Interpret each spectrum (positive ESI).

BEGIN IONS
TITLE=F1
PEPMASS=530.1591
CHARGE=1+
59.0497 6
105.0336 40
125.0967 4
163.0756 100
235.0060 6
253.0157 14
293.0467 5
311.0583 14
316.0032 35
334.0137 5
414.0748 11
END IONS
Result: By mass alone: 59.0497 C3H7O+. Tentative formulas, best first: C25H28N3O8S+ (score 0.28, explains 93%). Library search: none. tR 227 s.

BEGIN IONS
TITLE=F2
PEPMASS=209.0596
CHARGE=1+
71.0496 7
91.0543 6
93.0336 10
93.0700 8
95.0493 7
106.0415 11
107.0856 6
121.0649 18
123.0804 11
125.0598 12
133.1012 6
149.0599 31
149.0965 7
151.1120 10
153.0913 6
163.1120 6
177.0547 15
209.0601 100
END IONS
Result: By mass alone: 71.0496 C4H7O+. No confident formula. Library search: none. tR 227 s.

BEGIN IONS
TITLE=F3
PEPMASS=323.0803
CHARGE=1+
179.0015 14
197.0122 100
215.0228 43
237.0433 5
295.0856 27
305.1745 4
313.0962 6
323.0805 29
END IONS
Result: Reads as metal adduct ion. Confidence 0.71. tR 225 s.

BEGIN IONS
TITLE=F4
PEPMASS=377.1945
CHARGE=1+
71.0496 7 C4H7O+
81.0701 7 C6H9+
93.0702 8 C7H9+
95.0858 7 C7H11+
99.0440 10 C5H7O2+
107.0857 10 C8H11+
109.1011 6 C8H13+
121.1013 6 C9H13+
123.0421 8 C5H8NaO2+
123.0806 8 C8H11O+
125.0962 11 C8H13O+
127.1118 20 C8H15O+
133.1014 7 C10H13+
147.1169 7 C11H15+
149.0963 8 C10H13O+
155.1067 10 C9H15O2+
163.1121 8 C11H15O+
377.1931 100 C19H30NaO6+ (precursor)
END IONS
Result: Tentatively CC(=O)OC1C(O)C(C)(O)C(C=CC(=O)O)C2(C)CCCC(C)(C)C12 or a related isomer (C19H30O6, [M+Na]+). This scan alone may not settle the call. Confidence 0.65. tR 232 s.
Candidates for C19H30O6 [M+Na]+, with the chance of each: CC(=O)OC1C(O)C(C)(O)C(C=CC(=O)O)C2(C)CCCC(C)(C)C12 40%; none of these 60%

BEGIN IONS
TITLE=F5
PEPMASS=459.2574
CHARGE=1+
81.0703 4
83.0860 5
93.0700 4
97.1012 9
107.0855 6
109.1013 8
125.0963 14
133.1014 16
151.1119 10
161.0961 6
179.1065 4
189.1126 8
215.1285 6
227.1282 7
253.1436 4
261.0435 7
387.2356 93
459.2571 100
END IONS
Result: Ion formula probably C23H39O9+. This scan alone may not settle the call. tR 230 s.

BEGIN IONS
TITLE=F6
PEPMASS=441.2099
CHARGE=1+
57.0339 2 C3H5O+
59.0497 3 C3H7O+
81.0701 1 C6H9+
83.0857 3 C6H11+
97.1015 2 C7H13+
107.0853 1 C8H11+
111.0804 2 C7H11O+
125.0962 5 C8H13O+
131.0699 1 C6H11O3+
175.0972 3 C8H15O4+
189.1124 5 C9H17O4+
197.0787 13 C8H14NaO4+
211.0942 11 C9H16NaO4+
231.1227 2 C11H19O5+
245.1378 3 C12H21O5+
253.1050 7 C11H18NaO5+
267.1206 12 C12H20NaO5+
441.2082 100 C20H34NaO9+ (precursor)
END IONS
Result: Ion formula probably C20H34NaO9+. tR 224 s.

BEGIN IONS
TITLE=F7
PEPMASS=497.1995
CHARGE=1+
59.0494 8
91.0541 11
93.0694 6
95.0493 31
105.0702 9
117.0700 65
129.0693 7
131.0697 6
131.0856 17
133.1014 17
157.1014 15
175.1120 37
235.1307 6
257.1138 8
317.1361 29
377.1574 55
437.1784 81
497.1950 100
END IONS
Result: Neutral losses: C2H4O2 to 437.1784, C6H12O6 to 317.1361. By mass alone: 157.1014 C12H13+, 133.1014 C10H13+, 131.0856 C10H11+, 117.0700 C9H9+, 105.0702 C8H9+, 95.0493 C6H7O+, 93.0694 C7H9+, 91.0541 C7H7+, 59.0494 C3H7O+. Tentative formulas, best first: C22H34NaO11+ (score 0.36, explains 87%). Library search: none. tR 233 s.

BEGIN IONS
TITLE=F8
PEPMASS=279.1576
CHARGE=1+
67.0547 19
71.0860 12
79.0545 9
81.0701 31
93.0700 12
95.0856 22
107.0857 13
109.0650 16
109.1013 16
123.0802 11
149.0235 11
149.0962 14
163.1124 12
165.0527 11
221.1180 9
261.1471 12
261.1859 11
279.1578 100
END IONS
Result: Neutral losses: H2O to 261.1471. By mass alone: 149.0962 C10H13O+, 123.0802 C8H11O+, 109.1013 C8H13+, 109.0650 C7H9O+, 107.0857 C8H11+, 95.0856 C7H11+, 93.0700 C7H9+, 81.0701 C6H9+, 79.0545 C6H7+, 71.0860 C5H11+, 67.0547 C5H7+. Tentative formulas, best first: C14H24NaO4+ (score 0.08, explains 95%). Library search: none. tR 233 s.

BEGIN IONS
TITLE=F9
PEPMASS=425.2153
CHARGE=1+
59.0496 4 C3H7O+
67.0547 4 C5H7+
81.0703 6 C6H9+
93.0696 5 C7H9+
95.0857 8 C7H11+
99.0442 5 C5H7O2+
107.0857 5 C8H11+
109.0645 4 C7H9O+
109.1013 6 C8H13+
111.0803 5 C7H11O+
125.0960 7 C8H13O+
135.0807 5 C9H11O+
163.1117 6 C11H15O+
181.0844 5 C8H14NaO3+
199.0965 4 C10H15O4+
209.1158 7 C10H18NaO3+
227.1277 11 C12H19O4+
425.2139 100 C20H34NaO8+ (precursor)
END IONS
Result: C20H34NaO8+; most likely C20H34O8 as [M+Na]+. No structure assigned. This scan alone may not settle the call. Confidence 0.78. tR 234 s.

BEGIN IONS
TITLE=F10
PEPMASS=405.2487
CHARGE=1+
55.0549 28 C4H7+
81.0702 20 C6H9+
83.0858 21 C6H11+
95.0493 21 C6H7O+
95.0854 17 C7H11+
97.1014 64 C7H13+
107.0858 46 C8H11+
109.0648 15 C7H9O+
121.1016 17 C9H13+
125.0963 100 C8H13O+
143.1074 26 C8H15O2+
171.1026 19 C9H15O3+
189.1122 79 C9H17O4+
217.1431 46 C11H21O4+
227.1287 47 C12H19O4+
245.1394 41 C12H21O5+
369.2303 28
387.2403 62
END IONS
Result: Ion formula probably C20H37O8+. tR 232 s.

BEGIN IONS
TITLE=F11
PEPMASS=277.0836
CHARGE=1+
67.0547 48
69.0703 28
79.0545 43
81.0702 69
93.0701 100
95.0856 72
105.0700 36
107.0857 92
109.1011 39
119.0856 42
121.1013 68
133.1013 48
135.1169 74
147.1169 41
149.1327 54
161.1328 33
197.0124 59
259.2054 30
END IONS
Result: Tentative formulas, best first: C11H18O6P+ (score 0.67, explains 83%). Top candidate: [M+H]+ of C11H17O6P. If C11H18O6P+: main product ions: 147.1169 C11H15+, 135.1169 C10H15+, 133.1013 C10H13+, 121.1013 C9H13+, 119.0856 C9H11+, 109.1011 C8H13+, 107.0857 C8H11+, 105.0700 C8H9+, 95.0856 C7H11+, 93.0701 C7H9+, 81.0702 C6H9+, 79.0545 C6H7+, 69.0703 C5H9+, 67.0547 C5H7+. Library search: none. tR 227 s.

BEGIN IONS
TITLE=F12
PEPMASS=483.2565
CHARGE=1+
59.0497 14 C3H7O+
80.0232 8
85.0651 3 C5H9O+
93.0703 4 C7H9+
95.0856 4 C7H11+
99.0440 5 C5H7O2+
107.0855 4 C8H11+
109.1014 6 C8H13+
117.0546 4 C5H9O3+
119.0854 4 C9H11+
123.0417 52 C5H8NaO2+
133.1010 4 C10H13+
137.0964 4 C9H13O+
167.0678 8 C7H12NaO3+
207.0990 4 C10H16NaO3+
251.1249 4 C12H20NaO4+
267.1200 7 C12H20NaO5+
483.2553 100 C23H40NaO9+ (precursor)
END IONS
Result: Ion formula probably C23H40NaO9+. This ion alone may not settle the call. Confidence 0.67. tR 232 s.

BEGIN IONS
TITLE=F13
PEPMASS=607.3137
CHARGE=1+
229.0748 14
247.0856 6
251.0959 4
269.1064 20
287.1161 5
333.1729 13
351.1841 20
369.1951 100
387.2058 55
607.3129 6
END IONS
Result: Ion formula probably C33H43N4O7+. This scan alone may not settle the call. tR 229 s.

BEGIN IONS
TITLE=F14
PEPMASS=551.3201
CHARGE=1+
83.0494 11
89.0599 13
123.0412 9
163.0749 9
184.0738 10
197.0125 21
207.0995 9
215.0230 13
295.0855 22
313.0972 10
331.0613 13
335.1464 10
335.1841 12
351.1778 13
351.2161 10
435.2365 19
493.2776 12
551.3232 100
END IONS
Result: By mass alone: 89.0599 C4H9O2+, 83.0494 C5H7O+. No confident formula. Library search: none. tR 225 s.

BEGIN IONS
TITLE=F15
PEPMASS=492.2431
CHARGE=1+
60.0450 11
79.0543 7 C6H7+
83.0495 7 C5H7O+
91.0545 10 C7H7+
95.0493 43 C6H7O+
105.0700 13 C8H9+
117.0700 100 C9H9+
129.0697 8 C10H9+
131.0857 30 C10H11+
133.1014 28 C10H13+
157.1013 23 C12H13+
175.1119 93 C12H15O+
193.1231 9 C12H17O2+
235.1334 31 C14H19O3+
295.1536 12 C16H23O5+
312.2524 6
330.2640 31 C18H36NO4+
355.1752 10 C18H27O7+
END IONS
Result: Ion formula probably C22H38NO11+. Confidence 0.89. tR 234 s.

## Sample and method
Organism or sample type: Homo sapiens
Acquired on: Q Exactive
Preparation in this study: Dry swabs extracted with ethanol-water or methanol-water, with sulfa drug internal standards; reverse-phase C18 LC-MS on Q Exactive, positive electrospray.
Sample: material: saliva swab; clinical group: Staphylococcus aureus device infection; treatment: bacteriophage therapy with antibiotics; time: day 1; extract: methanol-water (4:1); method: C18 reverse phase, positive ESI, Q Exactive
Data set: Bacteriophage
Repository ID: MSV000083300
